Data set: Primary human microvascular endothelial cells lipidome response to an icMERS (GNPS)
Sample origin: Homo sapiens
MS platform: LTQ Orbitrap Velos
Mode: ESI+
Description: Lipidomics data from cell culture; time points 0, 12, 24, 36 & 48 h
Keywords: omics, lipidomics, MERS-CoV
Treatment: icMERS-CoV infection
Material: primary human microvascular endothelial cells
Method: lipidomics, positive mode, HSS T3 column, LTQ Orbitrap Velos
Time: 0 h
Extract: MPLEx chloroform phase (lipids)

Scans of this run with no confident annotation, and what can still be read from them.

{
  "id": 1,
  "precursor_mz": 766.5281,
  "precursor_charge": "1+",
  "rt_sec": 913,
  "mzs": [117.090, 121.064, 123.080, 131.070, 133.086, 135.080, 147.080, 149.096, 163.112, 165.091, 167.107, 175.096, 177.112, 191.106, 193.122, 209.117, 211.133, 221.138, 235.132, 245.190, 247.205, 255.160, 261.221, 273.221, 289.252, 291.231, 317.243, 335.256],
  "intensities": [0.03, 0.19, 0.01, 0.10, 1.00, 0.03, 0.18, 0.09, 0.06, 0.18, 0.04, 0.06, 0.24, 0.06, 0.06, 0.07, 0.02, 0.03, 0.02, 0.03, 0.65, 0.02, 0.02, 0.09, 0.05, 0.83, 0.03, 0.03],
  "ann": ["", "C8H9O+", "", "C6H11O3+", "C6H13O3+", "", "C10H11O+", "C10H13O+", "C11H15O+", "C10H13O2+", "C10H15O2+", "C8H15O4+", "C8H17O4+", "C12H15O2+", "C12H17O2+", "C12H17O3+", "", "", "", "", "C17H27O+", "", "", "C19H29O+", "C20H33O+", "C19H31O2+", "", ""]
}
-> Tentatively CCCCCCCCCc1ccc(OCCOCCOCCOCCOCCOCCOCCOCCOCCOCCOCCOCCO)cc1 or a related isomer (C39H72O13, [M+NH4]+). Class: Phenol ethers. (p = 0.53).
Chance of each structure for C39H72O13 [M+NH4]+: 0.36 CCCCCCCCCc1ccc(OCCOCCOCCOCCOCCOCCOCCOCCOCCOCCOCCOCCO)cc1; 0.04 CCC(C)CCC(CC)c1ccc(OCCOCCOCCOCCOCCOCCOCCOCCOCCOCCOCCOCCO)cc1; 0.03 CCCCCCC(C)(C)c1ccc(OCCOCCOCCOCCOCCOCCOCCOCCOCCOCCOCCOCCO)cc1; 0.57 other

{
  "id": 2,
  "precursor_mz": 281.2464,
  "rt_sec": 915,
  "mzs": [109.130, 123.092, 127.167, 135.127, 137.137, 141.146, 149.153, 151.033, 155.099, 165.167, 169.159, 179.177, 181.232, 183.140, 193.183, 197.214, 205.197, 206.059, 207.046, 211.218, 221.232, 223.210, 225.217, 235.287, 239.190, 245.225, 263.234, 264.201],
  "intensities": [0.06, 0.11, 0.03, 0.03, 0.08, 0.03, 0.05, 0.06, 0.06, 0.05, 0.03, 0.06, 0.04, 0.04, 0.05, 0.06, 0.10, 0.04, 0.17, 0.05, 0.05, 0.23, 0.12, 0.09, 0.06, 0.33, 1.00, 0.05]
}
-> Ion formula probably C18H33O2+.

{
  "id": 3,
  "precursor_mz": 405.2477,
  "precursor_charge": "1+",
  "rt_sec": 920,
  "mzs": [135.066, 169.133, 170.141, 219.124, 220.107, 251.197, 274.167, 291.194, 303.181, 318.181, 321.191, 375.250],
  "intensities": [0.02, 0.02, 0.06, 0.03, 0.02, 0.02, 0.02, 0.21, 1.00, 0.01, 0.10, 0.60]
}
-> Candidate ion formulas, none certain: C21H33N4O4+ 0.33. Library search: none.

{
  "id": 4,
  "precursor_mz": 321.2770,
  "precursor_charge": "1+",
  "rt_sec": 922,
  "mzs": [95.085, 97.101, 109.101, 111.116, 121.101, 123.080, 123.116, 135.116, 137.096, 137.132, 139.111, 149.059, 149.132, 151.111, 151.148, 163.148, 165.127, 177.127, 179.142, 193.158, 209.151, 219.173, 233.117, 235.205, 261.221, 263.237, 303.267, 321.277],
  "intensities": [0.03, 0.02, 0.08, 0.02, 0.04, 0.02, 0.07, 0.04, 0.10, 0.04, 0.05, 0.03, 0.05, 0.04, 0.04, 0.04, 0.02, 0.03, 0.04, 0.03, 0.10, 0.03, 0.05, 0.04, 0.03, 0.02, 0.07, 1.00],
  "ann": ["C7H11+", "C7H13+", "C8H13+", "C8H15+", "C9H13+", "C8H11O+", "C9H15+", "C10H15+", "C9H13O+", "C10H17+", "C9H15O+", "", "C11H17+", "C10H15O+", "C11H19+", "C12H19+", "C11H17O+", "C12H17O+", "C12H19O+", "C13H21O+", "", "C15H23O+", "", "C16H27O+ loss of C5H10O", "C18H29O+ loss of C3H8O", "C18H31O+ loss of C3H6O", "C21H35O+ loss of H2O", "C21H37O2+ (precursor)"]
}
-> Ion formula probably C21H37O2+. (p = 0.74)

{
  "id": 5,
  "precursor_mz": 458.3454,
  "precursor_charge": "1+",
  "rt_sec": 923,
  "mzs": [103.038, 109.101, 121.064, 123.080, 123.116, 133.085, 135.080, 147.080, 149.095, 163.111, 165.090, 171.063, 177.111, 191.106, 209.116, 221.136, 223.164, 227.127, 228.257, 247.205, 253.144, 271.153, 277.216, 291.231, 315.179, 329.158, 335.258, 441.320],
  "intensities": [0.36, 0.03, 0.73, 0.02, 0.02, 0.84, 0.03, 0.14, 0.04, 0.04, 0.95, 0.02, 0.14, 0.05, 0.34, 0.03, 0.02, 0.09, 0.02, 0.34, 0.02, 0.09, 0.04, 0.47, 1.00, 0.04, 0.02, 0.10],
  "ann": ["C4H7O3+", "", "C8H9O+", "", "", "", "", "C10H11O+", "C10H13O+", "", "C10H13O2+", "", "", "C12H15O2+", "C12H17O3+", "", "", "C12H19O4+", "", "C17H27O+", "", "C14H23O5+", "", "", "C16H27O6+", "", "", "C25H45O6+ loss of NH3"]
}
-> Tentatively CCCCCCC(C)(C)c1ccc(OCCOCCOCCOCCOCCO)cc1 or a related isomer (C25H44O6, [M+NH4]+). Class: Benzene and substituted derivatives. (p = 0.51).
Chance of each structure for C25H44O6 [M+NH4]+: 0.39 CCCCCCC(C)(C)c1ccc(OCCOCCOCCOCCOCCO)cc1; 0.16 CCCCCCCCCc1ccc(OCCOCCOCCOCCOCCO)cc1; 0.45 other

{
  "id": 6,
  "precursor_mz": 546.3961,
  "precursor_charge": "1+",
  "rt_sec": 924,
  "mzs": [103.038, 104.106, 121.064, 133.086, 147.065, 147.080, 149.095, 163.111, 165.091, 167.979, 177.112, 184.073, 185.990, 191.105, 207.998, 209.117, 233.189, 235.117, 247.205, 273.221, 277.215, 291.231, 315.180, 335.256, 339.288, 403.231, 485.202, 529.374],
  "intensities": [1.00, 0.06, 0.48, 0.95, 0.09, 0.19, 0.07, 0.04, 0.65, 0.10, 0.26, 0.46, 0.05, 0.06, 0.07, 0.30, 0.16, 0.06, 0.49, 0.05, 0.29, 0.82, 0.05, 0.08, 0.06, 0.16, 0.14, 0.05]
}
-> Fragments with one fitting formula: 133.086 C6H13O3+, 121.064 C8H9O+, 104.106 C5H14NO+, 103.038 C4H7O3+. Candidate ion formulas, none certain: C29H56NO8+ 0.34. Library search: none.

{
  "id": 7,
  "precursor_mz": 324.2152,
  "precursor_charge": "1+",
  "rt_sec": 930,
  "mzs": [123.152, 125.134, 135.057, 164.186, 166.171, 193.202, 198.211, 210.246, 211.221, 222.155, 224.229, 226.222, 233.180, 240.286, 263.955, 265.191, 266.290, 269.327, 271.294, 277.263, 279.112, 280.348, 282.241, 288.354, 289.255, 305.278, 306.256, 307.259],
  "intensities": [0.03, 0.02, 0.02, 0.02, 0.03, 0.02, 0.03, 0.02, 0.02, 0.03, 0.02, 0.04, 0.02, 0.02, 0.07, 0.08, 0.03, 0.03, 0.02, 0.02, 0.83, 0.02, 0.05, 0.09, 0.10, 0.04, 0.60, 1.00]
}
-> Ion formula probably C18H30NO4+. Some main peaks are unassigned, so the spectrum may be mixed.

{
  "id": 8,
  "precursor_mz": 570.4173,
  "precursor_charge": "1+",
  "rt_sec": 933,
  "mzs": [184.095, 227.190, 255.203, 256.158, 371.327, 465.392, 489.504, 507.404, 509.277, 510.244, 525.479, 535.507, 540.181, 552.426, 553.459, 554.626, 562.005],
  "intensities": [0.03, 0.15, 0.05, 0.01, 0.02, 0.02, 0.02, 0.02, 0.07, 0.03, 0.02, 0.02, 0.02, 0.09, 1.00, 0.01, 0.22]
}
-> Ion formula probably C28H60NO10+. A better scan would help confirm this. Some main peaks are unassigned, so the spectrum may be mixed.

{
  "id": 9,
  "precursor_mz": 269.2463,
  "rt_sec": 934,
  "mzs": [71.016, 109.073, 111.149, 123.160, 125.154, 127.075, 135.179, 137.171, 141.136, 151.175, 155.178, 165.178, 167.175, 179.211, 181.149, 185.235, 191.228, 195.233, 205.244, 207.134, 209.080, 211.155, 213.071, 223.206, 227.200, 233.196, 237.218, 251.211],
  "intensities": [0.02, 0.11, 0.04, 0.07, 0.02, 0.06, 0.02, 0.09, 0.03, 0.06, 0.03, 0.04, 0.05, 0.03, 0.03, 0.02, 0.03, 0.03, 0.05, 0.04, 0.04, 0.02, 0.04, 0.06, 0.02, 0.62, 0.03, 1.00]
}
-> Composition C17H33O2+; not identified further. A better scan would help confirm this. Some main peaks are unassigned, so the spectrum may be mixed.

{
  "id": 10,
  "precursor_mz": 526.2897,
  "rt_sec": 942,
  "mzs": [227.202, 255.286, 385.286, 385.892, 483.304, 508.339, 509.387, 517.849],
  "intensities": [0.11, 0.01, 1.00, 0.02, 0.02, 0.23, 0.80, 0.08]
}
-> Ion formula probably C27H45NO7P+. A better scan would help confirm this.

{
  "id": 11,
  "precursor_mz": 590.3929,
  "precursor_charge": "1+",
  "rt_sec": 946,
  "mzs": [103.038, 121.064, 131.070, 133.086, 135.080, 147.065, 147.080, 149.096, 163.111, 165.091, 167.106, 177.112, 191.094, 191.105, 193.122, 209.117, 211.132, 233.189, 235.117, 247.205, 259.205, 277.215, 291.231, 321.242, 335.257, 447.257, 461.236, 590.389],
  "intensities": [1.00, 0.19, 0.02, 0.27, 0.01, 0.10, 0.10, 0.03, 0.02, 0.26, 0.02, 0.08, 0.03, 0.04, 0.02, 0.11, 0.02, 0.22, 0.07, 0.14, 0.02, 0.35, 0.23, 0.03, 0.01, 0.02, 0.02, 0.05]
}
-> Fragments with one fitting formula: 133.086 C6H13O3+, 121.064 C8H9O+, 103.038 C4H7O3+. Candidate ion formulas, none certain: C36H52N3O4+ 0.18. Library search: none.

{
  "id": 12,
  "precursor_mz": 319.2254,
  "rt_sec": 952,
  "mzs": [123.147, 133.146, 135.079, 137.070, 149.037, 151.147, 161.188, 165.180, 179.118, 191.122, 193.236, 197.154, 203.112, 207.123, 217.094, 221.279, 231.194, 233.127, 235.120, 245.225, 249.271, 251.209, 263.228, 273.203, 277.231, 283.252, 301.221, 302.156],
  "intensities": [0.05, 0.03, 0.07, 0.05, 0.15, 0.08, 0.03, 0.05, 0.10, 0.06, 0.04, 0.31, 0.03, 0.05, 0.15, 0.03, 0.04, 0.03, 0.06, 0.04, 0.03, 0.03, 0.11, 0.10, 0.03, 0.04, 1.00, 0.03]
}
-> Ion C20H31O3+, likely [M+H]+ of C20H30O3; structure open. Some main peaks are unassigned, so the spectrum may be mixed.

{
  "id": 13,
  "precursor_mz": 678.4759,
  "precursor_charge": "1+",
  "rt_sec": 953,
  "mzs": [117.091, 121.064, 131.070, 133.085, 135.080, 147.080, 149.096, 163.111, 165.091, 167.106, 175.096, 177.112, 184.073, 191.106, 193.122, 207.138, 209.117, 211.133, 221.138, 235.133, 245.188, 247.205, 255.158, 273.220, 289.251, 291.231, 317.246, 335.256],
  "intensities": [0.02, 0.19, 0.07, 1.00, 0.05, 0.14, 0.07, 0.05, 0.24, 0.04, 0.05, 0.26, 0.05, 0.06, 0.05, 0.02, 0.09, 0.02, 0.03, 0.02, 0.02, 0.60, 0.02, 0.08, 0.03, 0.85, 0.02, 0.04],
  "ann": ["", "C8H9O+", "C6H11O3+", "C6H13O3+", "C9H11O+", "C10H11O+", "C10H13O+", "C11H15O+", "C10H13O2+", "", "C8H15O4+", "C8H17O4+", "", "C12H15O2+", "C12H17O2+", "", "C12H17O3+", "", "", "", "", "C17H27O+", "", "C19H29O+", "", "C19H31O2+", "", "C21H35O3+"]
}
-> Tentatively CCCCCCCCCc1ccc(OCCOCCOCCOCCOCCOCCOCCOCCOCCOCCO)cc1 or a related isomer (C35H64O11, [M+NH4]+). Class: Phenol ethers. (p = 0.53).
Chance of each structure for C35H64O11 [M+NH4]+: 0.28 CCCCCCCCCc1ccc(OCCOCCOCCOCCOCCOCCOCCOCCOCCOCCO)cc1; 0.06 CC(C)CC(C)CC(C)c1ccc(OCCOCCOCCOCCOCCOCCOCCOCCOCCOCCO)cc1; 0.06 CCC(C)CCC(CC)c1ccc(OCCOCCOCCOCCOCCOCCOCCOCCOCCOCCO)cc1; 0.04 CCCCCCC(C)(C)c1ccc(OCCOCCOCCOCCOCCOCCOCCOCCOCCOCCO)cc1; 0.03 CC(C)CCCCCCc1ccc(OCCOCCOCCOCCOCCOCCOCCOCCOCCOCCO)cc1; 0.53 other

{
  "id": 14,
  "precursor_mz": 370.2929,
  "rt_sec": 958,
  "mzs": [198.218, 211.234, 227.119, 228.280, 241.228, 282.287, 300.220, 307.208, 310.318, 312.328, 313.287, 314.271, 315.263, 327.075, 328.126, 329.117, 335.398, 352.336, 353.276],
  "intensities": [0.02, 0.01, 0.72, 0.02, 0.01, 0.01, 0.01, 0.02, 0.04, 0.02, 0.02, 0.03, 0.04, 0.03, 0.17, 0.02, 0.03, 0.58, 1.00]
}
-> Composition C21H40NO4+; not identified further. A better scan would help confirm this. Some main peaks are unassigned, so the spectrum may be mixed.

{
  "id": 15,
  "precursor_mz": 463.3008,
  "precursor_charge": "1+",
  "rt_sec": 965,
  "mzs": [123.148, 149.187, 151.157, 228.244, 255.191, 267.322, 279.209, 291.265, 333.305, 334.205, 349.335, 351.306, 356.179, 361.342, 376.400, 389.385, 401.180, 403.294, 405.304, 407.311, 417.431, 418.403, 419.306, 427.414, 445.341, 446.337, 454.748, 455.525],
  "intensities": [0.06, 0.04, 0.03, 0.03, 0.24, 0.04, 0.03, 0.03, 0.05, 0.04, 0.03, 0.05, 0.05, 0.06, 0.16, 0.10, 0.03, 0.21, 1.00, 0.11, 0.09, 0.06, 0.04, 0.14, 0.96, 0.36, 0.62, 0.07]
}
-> Composition C25H44NaO6+; not identified further. This ion alone may not settle the call. Some main peaks are unassigned, so the spectrum may be mixed.

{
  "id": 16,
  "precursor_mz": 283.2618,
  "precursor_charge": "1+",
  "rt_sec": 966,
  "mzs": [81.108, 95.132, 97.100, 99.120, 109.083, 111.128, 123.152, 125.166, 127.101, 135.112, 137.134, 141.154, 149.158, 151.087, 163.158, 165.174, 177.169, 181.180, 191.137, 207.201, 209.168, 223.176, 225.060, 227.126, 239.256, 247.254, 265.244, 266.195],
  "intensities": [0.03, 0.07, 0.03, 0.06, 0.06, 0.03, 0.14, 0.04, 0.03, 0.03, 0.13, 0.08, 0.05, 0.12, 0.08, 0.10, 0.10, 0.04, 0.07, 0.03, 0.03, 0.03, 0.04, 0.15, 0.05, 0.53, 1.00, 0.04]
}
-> Ion formula probably C18H35O2+. Some main peaks are unassigned, so the spectrum may be mixed.

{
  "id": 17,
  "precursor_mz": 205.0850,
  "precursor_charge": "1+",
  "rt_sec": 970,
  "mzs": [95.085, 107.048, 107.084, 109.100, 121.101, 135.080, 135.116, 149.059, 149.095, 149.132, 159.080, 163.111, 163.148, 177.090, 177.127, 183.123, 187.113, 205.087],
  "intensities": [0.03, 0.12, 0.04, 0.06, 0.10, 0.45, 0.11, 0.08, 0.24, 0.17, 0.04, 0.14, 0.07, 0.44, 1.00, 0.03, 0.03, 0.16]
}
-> Ion formula probably C12H13O3+.

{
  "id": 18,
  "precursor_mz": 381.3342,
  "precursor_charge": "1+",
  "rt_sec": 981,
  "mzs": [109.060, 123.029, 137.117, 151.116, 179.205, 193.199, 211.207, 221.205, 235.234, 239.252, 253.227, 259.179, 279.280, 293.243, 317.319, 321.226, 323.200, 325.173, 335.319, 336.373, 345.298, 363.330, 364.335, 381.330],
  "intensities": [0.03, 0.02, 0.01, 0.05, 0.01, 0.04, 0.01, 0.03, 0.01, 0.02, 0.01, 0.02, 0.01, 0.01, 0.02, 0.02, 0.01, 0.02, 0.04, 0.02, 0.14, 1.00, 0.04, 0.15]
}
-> Composition C24H45O3+; not identified further. A better scan would help confirm this. Some main peaks are unassigned, so the spectrum may be mixed.

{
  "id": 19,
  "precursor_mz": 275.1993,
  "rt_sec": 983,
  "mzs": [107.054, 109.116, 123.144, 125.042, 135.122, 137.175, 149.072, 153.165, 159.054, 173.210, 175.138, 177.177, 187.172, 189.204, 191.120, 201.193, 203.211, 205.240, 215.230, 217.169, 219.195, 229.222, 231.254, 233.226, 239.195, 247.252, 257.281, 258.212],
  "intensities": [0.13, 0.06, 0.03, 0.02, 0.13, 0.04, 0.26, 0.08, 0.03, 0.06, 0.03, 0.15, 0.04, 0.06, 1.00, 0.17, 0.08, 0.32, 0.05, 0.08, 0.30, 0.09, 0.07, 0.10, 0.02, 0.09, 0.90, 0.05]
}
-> Composition C18H27O2+; not identified further. A better scan would help confirm this. Some main peaks are unassigned, so the spectrum may be mixed.
